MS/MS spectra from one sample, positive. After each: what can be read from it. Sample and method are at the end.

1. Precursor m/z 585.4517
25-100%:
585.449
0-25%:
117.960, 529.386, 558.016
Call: The ion is C35H62NaO5+. This ion alone may not settle the call. Elutes at 11.1 min.

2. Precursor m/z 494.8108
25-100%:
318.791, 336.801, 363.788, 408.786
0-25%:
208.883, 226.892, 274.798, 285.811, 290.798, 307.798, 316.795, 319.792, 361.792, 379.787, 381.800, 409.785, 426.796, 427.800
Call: Likely inorganic or metal-containing ion. Confidence 0.80. Elutes at 10.3 min.

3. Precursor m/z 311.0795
25-100%:
108.043, 156.010, 156.075
0-25%:
92.048 [C6H6N+], 127.048, 141.052, 154.059, 155.067, 157.078, 173.056 [C6H9N2O4+], 218.021, 230.078, 245.102 [C12H13N4O2+ (loss of H2O2S)], 311.079 [precursor]
Call: The ion is C12H15N4O4S+. A better scan would help confirm this. Confidence 0.98. Elutes at 3.9 min.

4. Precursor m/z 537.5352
25-100%:
282.277 [C18H36NO+]
0-25%:
281.293 [C18H37N2+], 283.280, 299.305 [C18H39N2O+], 300.308, 318.790, 336.804, 363.790, 379.782, 381.799, 408.786, 426.797, 453.779, 537.538 [precursor]
Call: [M+H]+ of C34H68N2O2; a weak lead is N-[2-(hexadecanoylamino)ethyl]hexadecanamide, CCCCCCCCCCCCCCCC(=O)NCCNC(=O)CCCCCCCCCCCCCCC or something close to it. Likely class: Fatty Acyls. A better scan would help confirm this. Confidence 0.68. Elutes at 11.4 min.
Chance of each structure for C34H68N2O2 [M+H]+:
- N-[2-(hexadecanoylamino)ethyl]hexadecanamide, CCCCCCCCCCCCCCCC(=O)NCCNC(=O)CCCCCCCCCCCCCCC 0.68
- other 0.32

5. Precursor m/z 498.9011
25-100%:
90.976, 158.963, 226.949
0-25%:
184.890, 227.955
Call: Reads as salt cluster ion (C7H3O10F6Na6+). Confidence 0.96. Elutes at 12.1 min.

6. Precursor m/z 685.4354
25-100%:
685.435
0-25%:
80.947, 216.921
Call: Tentative composition C42H63NaO4P+. This ion alone may not settle the call. Elutes at 11.4 min.

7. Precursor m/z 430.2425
25-100%:
159.064 [C7H11O4+ (piece *CCOC(=O)CCC(=O)OC)], 216.121 [C10H18NO4+]
0-25%:
84.079 [C5H10N+ tetrahydropyridinium (piperidine type)], 99.041, 102.090 [C5H12NO+], 115.037, 123.115, 160.067, 176.091 [C7H14NO4+], 217.124, 242.136, 298.202, 430.243 [precursor]
Call: Likely COC(=O)CCC(=O)OCCN1C(C)(C)CC(OC(=O)CCC(=O)OC)CC1(C)C (C21H35NO8, [M+H]+). Confidence 0.78. Elutes at 3.4 min.
Chance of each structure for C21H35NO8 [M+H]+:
- COC(=O)CCC(=O)OCCN1C(C)(C)CC(OC(=O)CCC(=O)OC)CC1(C)C 0.78
- other 0.22

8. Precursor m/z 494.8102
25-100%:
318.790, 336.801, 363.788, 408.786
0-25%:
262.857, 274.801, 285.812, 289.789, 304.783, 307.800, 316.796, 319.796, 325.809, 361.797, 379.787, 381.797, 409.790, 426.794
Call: Likely inorganic or metal-containing ion. Confidence 0.80. Elutes at 10.9 min.

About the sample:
Acquired on: maXis
Run type: blank
Method: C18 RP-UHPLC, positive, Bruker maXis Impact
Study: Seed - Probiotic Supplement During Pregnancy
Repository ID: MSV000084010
